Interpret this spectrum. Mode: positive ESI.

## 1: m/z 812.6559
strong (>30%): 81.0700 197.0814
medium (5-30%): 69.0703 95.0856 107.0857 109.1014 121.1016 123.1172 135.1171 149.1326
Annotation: Fragments with one fitting formula: 149.1326 C11H17+, 135.1171 C10H15+, 123.1172 C9H15+, 121.1016 C9H13+, 109.1014 C8H13+, 107.0857 C8H11+, 95.0856 C7H11+, 81.0700 C6H9+, 69.0703 C5H9+. tR 471 s.

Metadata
Mass spectrometer: Q Exactive
Run type: blank
Dataset: IBD Stool Samples Metabolomics
